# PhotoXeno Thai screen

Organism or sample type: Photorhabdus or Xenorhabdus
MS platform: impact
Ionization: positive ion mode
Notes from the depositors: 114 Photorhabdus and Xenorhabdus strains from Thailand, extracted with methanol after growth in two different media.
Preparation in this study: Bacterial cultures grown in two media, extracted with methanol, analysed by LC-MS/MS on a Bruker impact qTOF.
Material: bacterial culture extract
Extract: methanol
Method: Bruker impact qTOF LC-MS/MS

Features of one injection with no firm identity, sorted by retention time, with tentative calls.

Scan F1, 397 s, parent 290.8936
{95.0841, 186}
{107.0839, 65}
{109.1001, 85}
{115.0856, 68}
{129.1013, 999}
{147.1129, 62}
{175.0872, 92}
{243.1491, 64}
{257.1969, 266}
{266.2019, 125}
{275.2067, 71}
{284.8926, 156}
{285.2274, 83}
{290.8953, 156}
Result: No confident formula. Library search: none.

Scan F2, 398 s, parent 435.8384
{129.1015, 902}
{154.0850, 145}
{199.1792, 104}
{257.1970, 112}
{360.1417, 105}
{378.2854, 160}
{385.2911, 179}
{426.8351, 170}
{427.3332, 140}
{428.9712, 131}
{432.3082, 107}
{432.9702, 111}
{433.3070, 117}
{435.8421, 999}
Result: No confident formula. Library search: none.

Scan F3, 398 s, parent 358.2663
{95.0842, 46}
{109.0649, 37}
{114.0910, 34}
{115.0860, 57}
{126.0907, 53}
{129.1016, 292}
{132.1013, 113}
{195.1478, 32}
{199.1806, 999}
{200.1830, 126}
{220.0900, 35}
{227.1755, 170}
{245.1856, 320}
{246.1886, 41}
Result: C18H36N3O4+; most likely C18H35N3O4 as [M+H]+. No structure assigned. (p = 0.94).
Assigned peaks: 199.1806 C11H23N2O+ loss of C7H13NO3; 132.1013 C6H14NO2+; 126.0907 C7H12NO+; 115.0860 C5H11N2O+; 95.0842 C7H11+
Ranked candidates for C18H35N3O4 [M+H]+: 0.17 Leu-leu-leu, CC(C)CC(N)C(=O)NC(CC(C)C)C(=O)NC(CC(C)C)C(=O)O; 0.03 Ile-Ile-Ile, CCC(C)C(N)C(=O)NC(C(=O)NC(C(=O)O)C(C)CC)C(C)CC; 0.80 other

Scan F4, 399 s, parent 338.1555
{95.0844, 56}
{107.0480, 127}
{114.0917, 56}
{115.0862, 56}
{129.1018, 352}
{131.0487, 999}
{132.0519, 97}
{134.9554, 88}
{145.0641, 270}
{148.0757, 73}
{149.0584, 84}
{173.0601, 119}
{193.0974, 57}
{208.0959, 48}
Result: Tentative composition C17H24NO6+. (p = 0.53).
Assigned peaks: 208.0959 C11H14NO3+ loss of C6H10O3; 173.0601 C11H9O2+ loss of C6H15NO4; 149.0584 C9H9O2+ loss of C8H15NO4; 148.0757 C9H10NO+ loss of C8H14O5; 145.0641 C10H9O+ loss of C7H15NO5; 131.0487 C9H7O+; 114.0917 C6H12NO+; 107.0480 C7H7O+; 95.0844 C7H11+

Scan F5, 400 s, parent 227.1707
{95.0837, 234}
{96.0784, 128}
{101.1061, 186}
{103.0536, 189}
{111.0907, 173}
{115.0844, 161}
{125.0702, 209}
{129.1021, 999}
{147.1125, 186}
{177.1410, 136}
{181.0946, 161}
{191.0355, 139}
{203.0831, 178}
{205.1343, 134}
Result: Fragments with one fitting formula: 115.0844 C5H11N2O+, 101.1061 C5H13N2+. No confident formula. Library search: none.

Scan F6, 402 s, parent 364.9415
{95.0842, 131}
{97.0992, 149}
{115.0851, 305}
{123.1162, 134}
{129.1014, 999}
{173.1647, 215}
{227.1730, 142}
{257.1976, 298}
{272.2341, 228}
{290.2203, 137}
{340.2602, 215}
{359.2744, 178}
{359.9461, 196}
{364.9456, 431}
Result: Fragments with one fitting formula: 115.0851 C5H11N2O+, 97.0992 C7H13+. No confident formula. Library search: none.

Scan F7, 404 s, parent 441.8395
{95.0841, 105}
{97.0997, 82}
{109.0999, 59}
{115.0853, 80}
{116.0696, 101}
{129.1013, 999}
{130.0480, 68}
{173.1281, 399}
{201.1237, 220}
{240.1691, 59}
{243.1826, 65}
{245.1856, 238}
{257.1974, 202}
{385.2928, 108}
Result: Fragments with one fitting formula: 116.0696 C5H10NO2+, 115.0853 C5H11N2O+, 97.0997 C7H13+. No confident formula. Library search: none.

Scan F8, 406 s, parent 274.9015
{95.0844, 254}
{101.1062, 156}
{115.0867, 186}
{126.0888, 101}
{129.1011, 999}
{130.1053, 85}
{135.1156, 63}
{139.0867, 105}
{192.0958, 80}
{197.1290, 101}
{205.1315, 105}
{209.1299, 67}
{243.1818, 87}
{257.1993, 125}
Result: No confident formula. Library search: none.

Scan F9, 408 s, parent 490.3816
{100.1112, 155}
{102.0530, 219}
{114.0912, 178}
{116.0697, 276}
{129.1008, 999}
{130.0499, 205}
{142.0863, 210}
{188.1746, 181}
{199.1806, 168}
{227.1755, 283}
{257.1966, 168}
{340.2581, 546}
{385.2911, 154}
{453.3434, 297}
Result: Fragments with one fitting formula: 116.0697 C5H10NO2+, 102.0530 C4H8NO2+, 100.1112 C6H14N+. No confident formula. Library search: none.

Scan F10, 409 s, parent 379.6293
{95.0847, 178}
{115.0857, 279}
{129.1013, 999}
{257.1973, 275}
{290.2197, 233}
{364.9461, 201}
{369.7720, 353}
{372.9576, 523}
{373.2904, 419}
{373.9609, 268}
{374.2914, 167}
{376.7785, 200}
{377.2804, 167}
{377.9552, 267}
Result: Fragments with one fitting formula: 115.0857 C5H11N2O+. No confident formula. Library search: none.

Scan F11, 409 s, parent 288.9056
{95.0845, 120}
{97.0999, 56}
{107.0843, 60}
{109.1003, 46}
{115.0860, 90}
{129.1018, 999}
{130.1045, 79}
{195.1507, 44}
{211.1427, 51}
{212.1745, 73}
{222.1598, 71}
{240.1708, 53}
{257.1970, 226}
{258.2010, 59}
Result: No confident formula. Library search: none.

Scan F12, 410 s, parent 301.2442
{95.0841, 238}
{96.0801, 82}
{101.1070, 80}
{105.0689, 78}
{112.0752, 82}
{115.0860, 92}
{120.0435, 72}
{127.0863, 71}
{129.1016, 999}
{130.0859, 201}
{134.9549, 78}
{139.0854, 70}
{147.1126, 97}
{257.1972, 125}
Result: Fragments with one fitting formula: 101.1070 C5H13N2+. Formula candidates: C16H33N2O3+ (92% of fragment height). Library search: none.

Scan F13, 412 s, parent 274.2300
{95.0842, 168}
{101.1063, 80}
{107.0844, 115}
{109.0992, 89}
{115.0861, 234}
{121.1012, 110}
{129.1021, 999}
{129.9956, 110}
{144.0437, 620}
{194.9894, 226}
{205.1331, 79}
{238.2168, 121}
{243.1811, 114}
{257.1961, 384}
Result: Fragments with one fitting formula: 121.1012 C9H13+, 101.1063 C5H13N2+. No confident formula. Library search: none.

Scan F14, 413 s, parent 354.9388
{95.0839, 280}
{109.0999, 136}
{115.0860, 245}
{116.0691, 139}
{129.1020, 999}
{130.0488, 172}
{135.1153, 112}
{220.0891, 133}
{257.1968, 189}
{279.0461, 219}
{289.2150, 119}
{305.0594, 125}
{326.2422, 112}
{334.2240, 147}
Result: Fragments with one fitting formula: 116.0691 C5H10NO2+, 115.0860 C5H11N2O+. No confident formula. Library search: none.

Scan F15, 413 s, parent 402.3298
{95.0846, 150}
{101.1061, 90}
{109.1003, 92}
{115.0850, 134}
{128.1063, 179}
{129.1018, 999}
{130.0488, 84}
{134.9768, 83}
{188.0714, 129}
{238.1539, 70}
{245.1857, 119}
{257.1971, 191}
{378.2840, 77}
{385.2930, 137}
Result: Fragments with one fitting formula: 115.0850 C5H11N2O+, 101.1061 C5H13N2+. No confident formula. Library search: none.

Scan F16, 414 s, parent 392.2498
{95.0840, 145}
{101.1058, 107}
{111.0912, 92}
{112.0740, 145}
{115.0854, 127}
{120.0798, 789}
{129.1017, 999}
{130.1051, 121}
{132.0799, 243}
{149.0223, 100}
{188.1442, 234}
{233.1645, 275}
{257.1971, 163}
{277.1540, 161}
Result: Tentatively Phe-Leu-Ile, CCC(C)C(NC(=O)C(CC(C)C)NC(=O)C(N)Cc1ccccc1)C(=O)O or a related isomer (C21H33N3O4, [M+H]+). Class: Polypeptides. A better scan would help confirm this. (p = 0.50).
Assigned peaks: 233.1645 C14H21N2O+ loss of C7H13NO3; 188.1442 C13H18N+; 149.0223 C8H5O3+; 132.0799 C9H10N+; 120.0798 C8H10N+; 115.0854 C5H11N2O+; 112.0740 C6H10NO+; 111.0912 C6H11N2+; 101.1058 C5H13N2+; 95.0840 C7H11+
Ranked candidates for C21H33N3O4 [M+H]+: 0.06 Phe-Leu-Ile, CCC(C)C(NC(=O)C(CC(C)C)NC(=O)C(N)Cc1ccccc1)C(=O)O; 0.04 Phe-Leu-Leu, CC(C)CC(NC(=O)C(CC(C)C)NC(=O)C(N)Cc1ccccc1)C(=O)O; 0.04 Phe-Ile-Ile, CCC(C)C(NC(=O)C(NC(=O)C(N)Cc1ccccc1)C(C)CC)C(=O)O; 0.86 other

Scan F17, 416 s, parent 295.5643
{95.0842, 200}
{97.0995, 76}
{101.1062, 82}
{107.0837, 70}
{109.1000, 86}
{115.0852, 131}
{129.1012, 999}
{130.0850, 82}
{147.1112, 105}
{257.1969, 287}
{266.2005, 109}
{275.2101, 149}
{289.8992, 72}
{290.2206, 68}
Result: No confident formula. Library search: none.

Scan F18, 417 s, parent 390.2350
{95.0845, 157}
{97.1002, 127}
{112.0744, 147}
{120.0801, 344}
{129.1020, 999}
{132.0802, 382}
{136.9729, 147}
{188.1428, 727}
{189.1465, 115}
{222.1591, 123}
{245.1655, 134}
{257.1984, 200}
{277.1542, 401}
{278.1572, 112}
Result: Tentative composition C21H32N3O4+. A better scan would help confirm this. (p = 0.76).
Assigned peaks: 257.1984 C17H25N2+ loss of C4H7NO4; 245.1655 C15H21N2O+ loss of C6H11NO3; 222.1591 C12H20N3O+ loss of C9H12O3; 188.1428 C13H18N+; 132.0802 C9H10N+; 120.0801 C8H10N+; 112.0744 C6H10NO+; 97.1002 C7H13+; 95.0845 C7H11+

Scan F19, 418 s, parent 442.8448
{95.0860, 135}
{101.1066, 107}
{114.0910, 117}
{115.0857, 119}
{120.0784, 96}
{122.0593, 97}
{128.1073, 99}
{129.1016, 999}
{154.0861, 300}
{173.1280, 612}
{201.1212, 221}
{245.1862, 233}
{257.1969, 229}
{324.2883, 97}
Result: Fragments with one fitting formula: 115.0857 C5H11N2O+, 101.1066 C5H13N2+, 95.0860 C7H11+. No confident formula. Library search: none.

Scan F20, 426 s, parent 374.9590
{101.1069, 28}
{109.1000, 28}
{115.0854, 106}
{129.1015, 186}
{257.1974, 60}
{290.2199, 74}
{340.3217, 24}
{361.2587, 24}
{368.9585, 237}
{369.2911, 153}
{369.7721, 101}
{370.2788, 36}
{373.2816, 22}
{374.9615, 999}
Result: Fragments with one fitting formula: 115.0854 C5H11N2O+, 101.1069 C5H13N2+. No confident formula. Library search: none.

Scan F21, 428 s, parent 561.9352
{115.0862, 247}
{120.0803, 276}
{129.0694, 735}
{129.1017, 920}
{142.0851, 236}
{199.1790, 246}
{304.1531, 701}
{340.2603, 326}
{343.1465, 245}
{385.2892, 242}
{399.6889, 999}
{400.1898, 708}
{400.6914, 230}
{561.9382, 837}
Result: Fragments with one fitting formula: 115.0862 C5H11N2O+. No confident formula. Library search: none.

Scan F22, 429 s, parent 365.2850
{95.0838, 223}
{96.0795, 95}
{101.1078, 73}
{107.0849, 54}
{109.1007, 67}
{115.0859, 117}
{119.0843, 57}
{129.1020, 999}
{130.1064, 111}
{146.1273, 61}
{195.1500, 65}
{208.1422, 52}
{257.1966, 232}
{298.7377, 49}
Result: Fragments with one fitting formula: 146.1273 C6H16N3O+, 115.0859 C5H11N2O+, 101.1078 C5H13N2+. No confident formula. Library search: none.

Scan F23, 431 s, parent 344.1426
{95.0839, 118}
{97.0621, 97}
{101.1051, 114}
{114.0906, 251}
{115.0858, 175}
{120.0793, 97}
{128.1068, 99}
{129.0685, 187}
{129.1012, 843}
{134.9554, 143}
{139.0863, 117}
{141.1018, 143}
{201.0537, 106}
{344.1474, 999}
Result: Fragments with one fitting formula: 115.0858 C5H11N2O+, 101.1051 C5H13N2+. Formula candidates: C14H22N3O7+ (87% of fragment height); C18H22N3O2S+ (87% of fragment height). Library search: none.

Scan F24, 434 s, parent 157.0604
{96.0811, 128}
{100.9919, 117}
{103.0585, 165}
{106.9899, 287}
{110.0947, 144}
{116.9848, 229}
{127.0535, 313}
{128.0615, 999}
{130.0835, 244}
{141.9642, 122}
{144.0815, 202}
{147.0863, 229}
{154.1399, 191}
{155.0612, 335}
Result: No confident formula. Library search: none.

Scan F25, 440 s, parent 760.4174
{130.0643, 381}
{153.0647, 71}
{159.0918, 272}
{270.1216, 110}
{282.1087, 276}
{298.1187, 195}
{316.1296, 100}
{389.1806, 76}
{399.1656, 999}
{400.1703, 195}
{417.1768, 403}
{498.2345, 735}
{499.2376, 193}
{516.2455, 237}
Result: Tentative composition C37H58N7O10+. A better scan would help confirm this. (p = 0.58).
Assigned peaks: 516.2455 C25H34N5O7+; 270.1216 C15H16N3O2+; 159.0918 C10H11N2+; 153.0647 C7H9N2O2+; 130.0643 C9H8N+

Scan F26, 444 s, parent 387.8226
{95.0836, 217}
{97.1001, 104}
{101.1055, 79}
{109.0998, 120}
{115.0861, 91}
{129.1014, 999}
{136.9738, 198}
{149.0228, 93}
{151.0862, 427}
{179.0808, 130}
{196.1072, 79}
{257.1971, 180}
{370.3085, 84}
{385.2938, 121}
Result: Fragments with one fitting formula: 115.0861 C5H11N2O+, 101.1055 C5H13N2+, 97.1001 C7H13+. No confident formula. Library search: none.

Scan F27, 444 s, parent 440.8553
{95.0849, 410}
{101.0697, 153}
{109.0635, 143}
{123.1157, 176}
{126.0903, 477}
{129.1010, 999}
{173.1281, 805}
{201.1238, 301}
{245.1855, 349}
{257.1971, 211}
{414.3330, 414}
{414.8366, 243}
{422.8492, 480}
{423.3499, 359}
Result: Fragments with one fitting formula: 101.0697 C4H9N2O+. No confident formula. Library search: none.

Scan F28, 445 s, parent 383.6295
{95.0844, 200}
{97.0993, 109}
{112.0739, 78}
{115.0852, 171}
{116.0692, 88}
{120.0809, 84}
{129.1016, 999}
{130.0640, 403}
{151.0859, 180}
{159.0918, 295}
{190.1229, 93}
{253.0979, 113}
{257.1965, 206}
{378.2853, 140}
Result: Fragments with one fitting formula: 116.0692 C5H10NO2+, 115.0852 C5H11N2O+, 97.0993 C7H13+. No confident formula. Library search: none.

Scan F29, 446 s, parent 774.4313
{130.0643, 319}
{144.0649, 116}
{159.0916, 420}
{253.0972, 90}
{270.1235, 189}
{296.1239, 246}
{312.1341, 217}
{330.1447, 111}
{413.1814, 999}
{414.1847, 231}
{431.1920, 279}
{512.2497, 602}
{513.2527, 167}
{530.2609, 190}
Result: C38H60N7O10+; most likely C38H59N7O10 as [M+H]+. No structure assigned. (p = 0.80).
Assigned peaks: 530.2609 C26H36N5O7+; 159.0916 C10H11N2+; 144.0649 C6H10NO3+; 130.0643 C9H8N+
